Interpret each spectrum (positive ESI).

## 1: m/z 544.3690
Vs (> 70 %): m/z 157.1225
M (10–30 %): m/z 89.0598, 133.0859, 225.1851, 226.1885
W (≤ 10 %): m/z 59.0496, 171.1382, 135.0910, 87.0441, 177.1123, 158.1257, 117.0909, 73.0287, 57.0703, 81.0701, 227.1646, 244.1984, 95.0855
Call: Tentatively CCCCCCC(=O)OCCOCCOCCOCCOCCOCCOCCOCCOCCO (C25H50O11, [M+NH4]+). Likely class: Fatty Acyls. Retention time: 4.9 min.
Candidates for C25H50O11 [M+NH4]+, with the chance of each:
CCCCCCC(=O)OCCOCCOCCOCCOCCOCCOCCOCCOCCO 63%
something else 37%
Peak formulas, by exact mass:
m/z 225.1851 C14H25O2+
m/z 171.1382 C10H19O2+
m/z 157.1225 C9H17O2+
m/z 89.0598 C4H9O2+
m/z 87.0441 C4H7O2+
m/z 59.0496 C3H7O+

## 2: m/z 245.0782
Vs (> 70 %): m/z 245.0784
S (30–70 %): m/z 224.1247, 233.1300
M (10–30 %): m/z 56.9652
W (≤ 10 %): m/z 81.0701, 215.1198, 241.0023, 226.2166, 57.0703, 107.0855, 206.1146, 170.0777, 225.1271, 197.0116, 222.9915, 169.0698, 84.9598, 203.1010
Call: Tentative composition C12H14NaO4+. A better scan would help confirm this. Much of the strong signal is not assigned to this ion. Retention time: 4.9 min.

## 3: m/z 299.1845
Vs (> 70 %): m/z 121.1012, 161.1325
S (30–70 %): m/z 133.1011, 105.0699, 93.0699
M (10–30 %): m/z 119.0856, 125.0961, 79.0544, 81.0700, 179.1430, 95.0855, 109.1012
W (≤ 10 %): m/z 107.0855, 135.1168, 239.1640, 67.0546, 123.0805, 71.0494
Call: C16H27O5+; most likely C16H26O5 as [M+H]+. No structure assigned. Retention time: 4.9 min.
Peak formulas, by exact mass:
m/z 239.1640 C14H23O3+ (loss of C2H4O2)
m/z 179.1430 C12H19O+
m/z 161.1325 C12H17+
m/z 135.1168 C10H15+
m/z 125.0961 C8H13O+
m/z 123.0805 C8H11O+
m/z 121.1012 C9H13+
m/z 119.0856 C9H11+
m/z 109.1012 C8H13+
m/z 107.0855 C8H11+
m/z 105.0699 C8H9+
m/z 95.0855 C7H11+
m/z 93.0699 C7H9+
m/z 81.0700 C6H9+
m/z 79.0544 C6H7+
m/z 71.0494 C4H7O+
m/z 67.0546 C5H7+

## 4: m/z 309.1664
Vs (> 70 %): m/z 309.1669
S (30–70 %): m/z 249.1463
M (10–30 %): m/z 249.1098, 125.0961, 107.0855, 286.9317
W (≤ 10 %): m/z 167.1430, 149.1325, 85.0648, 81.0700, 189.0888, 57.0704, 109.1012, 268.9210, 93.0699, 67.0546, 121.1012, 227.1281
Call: Tentative composition C15H26NaO5+. A better scan would help confirm this. Retention time: 4.9 min.
Peak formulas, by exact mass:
m/z 309.1669 precursor
m/z 249.1463 C13H22NaO3+ (loss of C2H4O2)
m/z 249.1098 C12H18NaO4+ (loss of C3H8O)
m/z 227.1281 C12H19O4+ (loss of C3H7NaO)
m/z 189.0888 C10H14NaO2+
m/z 167.1430 C11H19O+
m/z 149.1325 C11H17+
m/z 125.0961 C8H13O+
m/z 121.1012 C9H13+
m/z 109.1012 C8H13+
m/z 107.0855 C8H11+
m/z 93.0699 C7H9+
m/z 85.0648 C5H9O+
m/z 81.0700 C6H9+
m/z 67.0546 C5H7+
m/z 57.0704 C4H9+

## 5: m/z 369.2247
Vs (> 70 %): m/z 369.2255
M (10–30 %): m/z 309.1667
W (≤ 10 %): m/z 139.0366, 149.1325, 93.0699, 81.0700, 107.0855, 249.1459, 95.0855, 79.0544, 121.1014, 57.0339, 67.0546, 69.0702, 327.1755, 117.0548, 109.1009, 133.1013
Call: By mass alone: 149.1325 C11H17+, 121.1014 C9H13+, 117.0548 C5H9O3+, 109.1009 C8H13+, 107.0855 C8H11+, 95.0855 C7H11+, 93.0699 C7H9+, 81.0700 C6H9+, 79.0544 C6H7+, 69.0702 C5H9+, 67.0546 C5H7+, 57.0339 C3H5O+. Formula candidates: C18H34NaO6+ (96% of fragment height). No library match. Retention time: 4.9 min.

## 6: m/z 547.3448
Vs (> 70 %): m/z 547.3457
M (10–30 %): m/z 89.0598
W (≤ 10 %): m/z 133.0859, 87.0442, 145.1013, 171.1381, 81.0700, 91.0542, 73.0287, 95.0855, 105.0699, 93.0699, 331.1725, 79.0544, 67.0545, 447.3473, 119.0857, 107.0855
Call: Tentative composition C26H52NaO10+. Another ion of the same compound would help confirm this. Retention time: 4.9 min.
Peak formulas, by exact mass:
m/z 547.3457 precursor
m/z 331.1725 C14H28NaO7+
m/z 171.1381 C10H19O2+
m/z 145.1013 C11H13+
m/z 119.0857 C9H11+
m/z 107.0855 C8H11+
m/z 105.0699 C8H9+
m/z 95.0855 C7H11+
m/z 93.0699 C7H9+
m/z 91.0542 C7H7+
m/z 89.0598 C4H9O2+
m/z 87.0442 C4H7O2+
m/z 81.0700 C6H9+
m/z 79.0544 C6H7+
m/z 73.0287 C3H5O2+
m/z 67.0545 C5H7+

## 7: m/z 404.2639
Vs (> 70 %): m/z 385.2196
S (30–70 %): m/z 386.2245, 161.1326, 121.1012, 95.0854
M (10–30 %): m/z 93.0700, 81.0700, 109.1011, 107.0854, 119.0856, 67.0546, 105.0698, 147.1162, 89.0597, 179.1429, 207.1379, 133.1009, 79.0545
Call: Tentative composition C20H38NO7+. Retention time: 5.0 min.
Peak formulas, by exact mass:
m/z 207.1379 C13H19O2+
m/z 179.1429 C12H19O+
m/z 161.1326 C12H17+
m/z 147.1162 C11H15+
m/z 121.1012 C9H13+
m/z 119.0856 C9H11+
m/z 109.1011 C8H13+
m/z 107.0854 C8H11+
m/z 105.0698 C8H9+
m/z 95.0854 C7H11+
m/z 93.0700 C7H9+
m/z 89.0597 C4H9O2+
m/z 81.0700 C6H9+
m/z 79.0545 C6H7+
m/z 67.0546 C5H7+

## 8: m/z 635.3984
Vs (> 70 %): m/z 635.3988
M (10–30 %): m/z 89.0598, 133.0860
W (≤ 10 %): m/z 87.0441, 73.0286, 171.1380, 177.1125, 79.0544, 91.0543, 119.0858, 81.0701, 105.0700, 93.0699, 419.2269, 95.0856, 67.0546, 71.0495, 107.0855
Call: By mass alone: 171.1380 C10H19O2+, 119.0858 C9H11+, 107.0855 C8H11+, 105.0700 C8H9+, 95.0856 C7H11+, 93.0699 C7H9+, 91.0543 C7H7+, 89.0598 C4H9O2+, 87.0441 C4H7O2+, 81.0701 C6H9+, 79.0544 C6H7+, 73.0286 C3H5O2+, 71.0495 C4H7O+, 67.0546 C5H7+. Formula candidates: C32H59O12+ (96% of fragment height). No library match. Retention time: 5.0 min.

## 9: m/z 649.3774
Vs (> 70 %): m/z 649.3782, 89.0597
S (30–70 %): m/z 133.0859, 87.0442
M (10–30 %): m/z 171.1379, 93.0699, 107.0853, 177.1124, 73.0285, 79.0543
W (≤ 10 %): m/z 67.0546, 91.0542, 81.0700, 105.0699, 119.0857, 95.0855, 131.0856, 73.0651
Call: Tentative composition C30H58NaO13+. Another ion of the same compound would help confirm this. Retention time: 5.0 min.
Peak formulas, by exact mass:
m/z 649.3782 precursor
m/z 177.1124 C8H17O4+
m/z 171.1379 C10H19O2+
m/z 131.0856 C10H11+
m/z 119.0857 C9H11+
m/z 107.0853 C8H11+
m/z 105.0699 C8H9+
m/z 95.0855 C7H11+
m/z 93.0699 C7H9+
m/z 91.0542 C7H7+
m/z 89.0597 C4H9O2+
m/z 87.0442 C4H7O2+
m/z 81.0700 C6H9+
m/z 79.0543 C6H7+
m/z 73.0651 C4H9O+
m/z 73.0285 C3H5O2+
m/z 67.0546 C5H7+

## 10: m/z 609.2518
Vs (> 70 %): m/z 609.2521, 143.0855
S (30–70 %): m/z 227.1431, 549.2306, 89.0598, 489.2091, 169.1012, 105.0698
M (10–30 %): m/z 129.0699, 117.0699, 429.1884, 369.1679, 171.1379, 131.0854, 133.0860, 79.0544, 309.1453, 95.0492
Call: C28H42NaO13+; most likely C28H42O13 as [M+Na]+. No structure assigned. Retention time: 5.0 min.
Peak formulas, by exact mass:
m/z 609.2521 precursor
m/z 549.2306 C26H38NaO11+ (loss of C2H4O2)
m/z 489.2091 C24H34NaO9+
m/z 429.1884 C22H30NaO7+
m/z 369.1679 C20H26NaO5+
m/z 309.1453 C18H22NaO3+
m/z 227.1431 C16H19O+
m/z 171.1379 C10H19O2+
m/z 169.1012 C13H13+
m/z 143.0855 C11H11+
m/z 131.0854 C10H11+
m/z 129.0699 C10H9+
m/z 117.0699 C9H9+
m/z 105.0698 C8H9+
m/z 95.0492 C6H7O+
m/z 89.0598 C4H9O2+
m/z 79.0544 C6H7+

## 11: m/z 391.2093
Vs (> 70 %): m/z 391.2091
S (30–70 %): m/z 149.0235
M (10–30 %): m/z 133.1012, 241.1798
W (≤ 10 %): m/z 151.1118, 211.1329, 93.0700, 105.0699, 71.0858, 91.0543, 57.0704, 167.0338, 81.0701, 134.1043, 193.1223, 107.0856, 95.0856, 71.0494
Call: Tentative composition C20H32NaO6+. A better scan would help confirm this. Retention time: 5.0 min.
Peak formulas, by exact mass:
m/z 391.2091 precursor
m/z 241.1798 C14H25O3+
m/z 211.1329 C12H19O3+
m/z 193.1223 C12H17O2+
m/z 167.0338 C8H7O4+
m/z 151.1118 C10H15O+
m/z 149.0235 C8H5O3+
m/z 107.0856 C8H11+
m/z 105.0699 C8H9+
m/z 95.0856 C7H11+
m/z 93.0700 C7H9+
m/z 91.0543 C7H7+
m/z 81.0701 C6H9+
m/z 71.0858 C5H11+
m/z 71.0494 C4H7O+
m/z 57.0704 C4H9+

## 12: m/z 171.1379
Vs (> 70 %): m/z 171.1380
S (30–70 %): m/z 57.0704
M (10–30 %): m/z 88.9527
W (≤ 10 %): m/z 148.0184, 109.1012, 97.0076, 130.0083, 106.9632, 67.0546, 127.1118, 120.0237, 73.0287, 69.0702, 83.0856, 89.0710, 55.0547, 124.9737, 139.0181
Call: [M+H-H2O]+ of C10H20O3; a weak lead is 2-hydroxyethyl octanoate, CCCCCCCC(=O)OCCO or something close to it. Retention time: 5.0 min.
Candidates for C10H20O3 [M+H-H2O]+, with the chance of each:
2-hydroxyethyl octanoate, CCCCCCCC(=O)OCCO 19%
something else 81%
Peak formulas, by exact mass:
m/z 171.1380 precursor
m/z 127.1118 C8H15O+ (loss of C2H4O)
m/z 109.1012 C8H13+ (loss of C2H6O2)
m/z 83.0856 C6H11+ (loss of C4H8O2)
m/z 73.0287 C3H5O2+ (loss of C7H14)
m/z 69.0702 C5H9+
m/z 67.0546 C5H7+
m/z 57.0704 C4H9+
m/z 55.0547 C4H7+

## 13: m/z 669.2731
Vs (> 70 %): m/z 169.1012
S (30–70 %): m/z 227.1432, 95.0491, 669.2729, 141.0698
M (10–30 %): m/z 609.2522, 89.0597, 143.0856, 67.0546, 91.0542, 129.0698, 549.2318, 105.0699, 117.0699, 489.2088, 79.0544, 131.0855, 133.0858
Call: Tentative composition C30H46NaO15+. Another ion of the same compound would help confirm this. Retention time: 5.0 min.
Peak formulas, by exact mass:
m/z 669.2729 precursor
m/z 609.2522 C28H42NaO13+ (loss of C2H4O2)
m/z 489.2088 C24H34NaO9+
m/z 227.1432 C16H19O+
m/z 169.1012 C13H13+
m/z 143.0856 C11H11+
m/z 141.0698 C11H9+
m/z 131.0855 C10H11+
m/z 129.0698 C10H9+
m/z 117.0699 C9H9+
m/z 105.0699 C8H9+
m/z 95.0491 C6H7O+
m/z 91.0542 C7H7+
m/z 89.0597 C4H9O2+
m/z 79.0544 C6H7+
m/z 67.0546 C5H7+

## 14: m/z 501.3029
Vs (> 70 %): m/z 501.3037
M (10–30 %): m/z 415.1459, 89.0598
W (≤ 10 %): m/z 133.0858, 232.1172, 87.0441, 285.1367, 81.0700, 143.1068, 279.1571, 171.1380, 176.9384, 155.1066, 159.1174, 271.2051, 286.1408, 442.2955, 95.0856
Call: By mass alone: 171.1380 C10H19O2+, 159.1174 C12H15+, 155.1066 C9H15O2+, 143.1068 C8H15O2+, 95.0856 C7H11+, 89.0598 C4H9O2+, 87.0441 C4H7O2+, 81.0700 C6H9+. Formula: undetermined. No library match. Retention time: 5.0 min.

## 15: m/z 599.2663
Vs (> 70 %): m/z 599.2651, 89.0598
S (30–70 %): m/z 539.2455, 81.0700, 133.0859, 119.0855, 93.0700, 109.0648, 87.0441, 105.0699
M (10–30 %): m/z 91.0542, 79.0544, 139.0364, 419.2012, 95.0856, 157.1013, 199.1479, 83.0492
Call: Mass differences fit C2H4O2 to 539.2455. By mass alone: 157.1013 C12H13+, 119.0855 C9H11+, 109.0648 C7H9O+, 105.0699 C8H9+, 95.0856 C7H11+, 93.0700 C7H9+, 91.0542 C7H7+, 89.0598 C4H9O2+, 87.0441 C4H7O2+, 83.0492 C5H7O+, 81.0700 C6H9+, 79.0544 C6H7+. Formula: undetermined. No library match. Retention time: 5.0 min.

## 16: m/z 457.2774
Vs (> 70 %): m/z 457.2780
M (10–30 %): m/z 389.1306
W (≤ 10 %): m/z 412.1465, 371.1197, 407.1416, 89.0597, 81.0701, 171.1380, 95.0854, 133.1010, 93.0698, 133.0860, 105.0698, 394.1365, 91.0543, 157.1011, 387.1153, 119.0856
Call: Tentative composition C22H42NaO8+. Another ion of the same compound would help confirm this. Retention time: 5.0 min.

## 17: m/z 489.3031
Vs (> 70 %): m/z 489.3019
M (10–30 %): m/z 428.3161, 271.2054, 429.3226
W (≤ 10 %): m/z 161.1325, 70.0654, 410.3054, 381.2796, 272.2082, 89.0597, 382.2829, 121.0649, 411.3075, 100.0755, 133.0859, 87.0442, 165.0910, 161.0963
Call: By mass alone: 161.1325 C12H17+, 121.0649 C8H9O+, 100.0755 C5H10NO+, 89.0597 C4H9O2+, 87.0442 C4H7O2+, 70.0654 C4H8N+. Formula: undetermined. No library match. Retention time: 5.0 min.

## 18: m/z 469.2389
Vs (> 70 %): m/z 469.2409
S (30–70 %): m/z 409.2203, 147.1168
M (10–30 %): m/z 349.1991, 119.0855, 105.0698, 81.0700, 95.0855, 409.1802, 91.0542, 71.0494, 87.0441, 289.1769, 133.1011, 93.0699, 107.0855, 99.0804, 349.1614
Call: Mass differences fit C6H12O6 to 289.1769. By mass alone: 147.1168 C11H15+, 119.0855 C9H11+, 107.0855 C8H11+, 105.0698 C8H9+, 99.0804 C6H11O+, 95.0855 C7H11+, 93.0699 C7H9+, 91.0542 C7H7+, 87.0441 C4H7O2+, 81.0700 C6H9+, 71.0494 C4H7O+. Formula: undetermined. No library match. Retention time: 5.0 min.

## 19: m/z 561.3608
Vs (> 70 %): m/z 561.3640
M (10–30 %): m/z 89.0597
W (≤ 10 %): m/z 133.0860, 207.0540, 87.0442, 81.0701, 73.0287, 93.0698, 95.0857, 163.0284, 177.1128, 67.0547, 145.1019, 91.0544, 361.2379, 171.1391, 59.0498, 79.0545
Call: C27H54NaO10+; most likely C27H54O10 as [M+Na]+. No structure assigned. Likely class: Organooxygen compounds. Another ion of the same compound would help confirm this. Retention time: 5.0 min.
Peak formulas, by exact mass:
m/z 561.3640 precursor
m/z 177.1128 C8H17O4+
m/z 145.1019 C11H13+
m/z 95.0857 C7H11+
m/z 93.0698 C7H9+
m/z 91.0544 C7H7+
m/z 89.0597 C4H9O2+
m/z 87.0442 C4H7O2+
m/z 81.0701 C6H9+
m/z 79.0545 C6H7+
m/z 73.0287 C3H5O2+
m/z 67.0547 C5H7+
m/z 59.0498 C3H7O+

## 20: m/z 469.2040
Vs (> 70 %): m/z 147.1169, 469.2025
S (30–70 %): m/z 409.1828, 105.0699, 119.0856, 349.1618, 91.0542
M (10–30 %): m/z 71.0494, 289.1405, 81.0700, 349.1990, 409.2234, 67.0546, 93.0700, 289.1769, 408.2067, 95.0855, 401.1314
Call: C21H34NaO10+; most likely C21H34O10 as [M+Na]+. No structure assigned. Likely class: Carboxylic acids and derivatives. Retention time: 5.1 min.
Peak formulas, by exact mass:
m/z 469.2025 precursor
m/z 409.1828 C19H30NaO8+ (loss of C2H4O2)
m/z 349.1990 C18H30NaO5+
m/z 349.1618 C17H26NaO6+
m/z 289.1769 C16H26NaO3+
m/z 289.1405 C15H22NaO4+
m/z 147.1169 C11H15+
m/z 119.0856 C9H11+
m/z 105.0699 C8H9+
m/z 95.0855 C7H11+
m/z 93.0700 C7H9+
m/z 91.0542 C7H7+
m/z 81.0700 C6H9+
m/z 71.0494 C4H7O+
m/z 67.0546 C5H7+

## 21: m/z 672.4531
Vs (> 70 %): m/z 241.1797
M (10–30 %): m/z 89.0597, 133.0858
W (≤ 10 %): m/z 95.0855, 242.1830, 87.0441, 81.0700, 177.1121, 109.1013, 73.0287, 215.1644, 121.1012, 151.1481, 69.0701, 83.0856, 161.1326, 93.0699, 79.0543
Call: C32H66NO13+; most likely C32H62O13 as [M+NH4]+. No structure assigned. Retention time: 5.1 min.
Peak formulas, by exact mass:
m/z 241.1797 C14H25O3+
m/z 95.0855 C7H11+
m/z 89.0597 C4H9O2+
m/z 87.0441 C4H7O2+

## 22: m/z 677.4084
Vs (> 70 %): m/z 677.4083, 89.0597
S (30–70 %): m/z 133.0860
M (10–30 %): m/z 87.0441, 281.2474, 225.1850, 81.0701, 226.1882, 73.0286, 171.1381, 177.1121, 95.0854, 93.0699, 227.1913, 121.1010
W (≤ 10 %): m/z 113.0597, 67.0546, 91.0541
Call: Tentative composition C32H62NaO13+. Another ion of the same compound would help confirm this. Retention time: 5.1 min.
Peak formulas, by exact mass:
m/z 677.4083 precursor
m/z 281.2474 C18H33O2+
m/z 225.1850 C14H25O2+
m/z 177.1121 C8H17O4+
m/z 171.1381 C10H19O2+
m/z 121.1010 C9H13+
m/z 113.0597 C6H9O2+
m/z 95.0854 C7H11+
m/z 93.0699 C7H9+
m/z 91.0541 C7H7+
m/z 89.0597 C4H9O2+
m/z 87.0441 C4H7O2+
m/z 81.0701 C6H9+
m/z 73.0286 C3H5O2+
m/z 67.0546 C5H7+

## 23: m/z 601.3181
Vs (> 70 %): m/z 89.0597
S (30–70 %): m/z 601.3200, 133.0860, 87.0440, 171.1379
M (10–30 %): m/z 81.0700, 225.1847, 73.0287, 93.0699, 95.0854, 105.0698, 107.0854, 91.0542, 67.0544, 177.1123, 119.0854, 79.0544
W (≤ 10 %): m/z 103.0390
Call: Tentative composition C28H50NaO12+. Another ion of the same compound would help confirm this. Retention time: 5.1 min.
Peak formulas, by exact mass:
m/z 601.3200 precursor
m/z 225.1847 C14H25O2+
m/z 177.1123 C8H17O4+
m/z 171.1379 C10H19O2+
m/z 119.0854 C9H11+
m/z 107.0854 C8H11+
m/z 105.0698 C8H9+
m/z 103.0390 C4H7O3+
m/z 95.0854 C7H11+
m/z 93.0699 C7H9+
m/z 91.0542 C7H7+
m/z 89.0597 C4H9O2+
m/z 87.0440 C4H7O2+
m/z 81.0700 C6H9+
m/z 79.0544 C6H7+
m/z 73.0287 C3H5O2+
m/z 67.0544 C5H7+

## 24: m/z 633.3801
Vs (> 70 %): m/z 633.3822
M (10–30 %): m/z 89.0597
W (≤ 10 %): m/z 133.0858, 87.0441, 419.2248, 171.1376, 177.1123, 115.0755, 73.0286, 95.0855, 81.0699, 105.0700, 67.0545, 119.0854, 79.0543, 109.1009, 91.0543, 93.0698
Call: Tentative composition C30H58NaO12+. Another ion of the same compound would help confirm this. Retention time: 5.1 min.
Peak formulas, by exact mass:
m/z 633.3822 precursor
m/z 419.2248 C18H36NaO9+
m/z 177.1123 C8H17O4+
m/z 171.1376 C10H19O2+
m/z 119.0854 C9H11+
m/z 115.0755 C6H11O2+
m/z 109.1009 C8H13+
m/z 105.0700 C8H9+
m/z 95.0855 C7H11+
m/z 93.0698 C7H9+
m/z 91.0543 C7H7+
m/z 89.0597 C4H9O2+
m/z 87.0441 C4H7O2+
m/z 81.0699 C6H9+
m/z 79.0543 C6H7+
m/z 73.0286 C3H5O2+
m/z 67.0545 C5H7+

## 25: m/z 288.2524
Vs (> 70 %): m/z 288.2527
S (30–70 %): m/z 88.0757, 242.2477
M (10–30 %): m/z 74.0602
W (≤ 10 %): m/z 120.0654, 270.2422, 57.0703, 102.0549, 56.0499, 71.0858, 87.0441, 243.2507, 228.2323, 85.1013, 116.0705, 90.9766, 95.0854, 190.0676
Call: C16H34NO3+; most likely C16H33NO3 as [M+H]+. No structure assigned. Likely class: Carboxylic acids and derivatives. Retention time: 5.1 min.
Candidates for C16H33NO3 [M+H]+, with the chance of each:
2-[dodecyl(2-hydroxyethyl)amino]acetic acid, CCCCCCCCCCCCN(CCO)CC(=O)O 25%
something else 75%
Peak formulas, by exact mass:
m/z 288.2527 precursor
m/z 270.2422 C16H32NO2+ (loss of H2O)
m/z 242.2477 C15H32NO+ (loss of CH2O2)
m/z 228.2323 C14H30NO+ (loss of C2H4O2)
m/z 120.0654 C4H10NO3+
m/z 102.0549 C4H8NO2+
m/z 88.0757 C4H10NO+
m/z 87.0441 C4H7O2+
m/z 74.0602 C3H8NO+
m/z 71.0858 C5H11+
m/z 57.0703 C4H9+
m/z 56.0499 C3H6N+

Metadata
Species: Homo sapiens
Acquired on: Q Exactive
Study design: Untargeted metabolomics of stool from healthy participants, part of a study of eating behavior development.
Run details: material: stool; method: C18 RP-UHPLC, Q Exactive, positive mode; extract: ethanol-water (9:1); clinical group: healthy
Data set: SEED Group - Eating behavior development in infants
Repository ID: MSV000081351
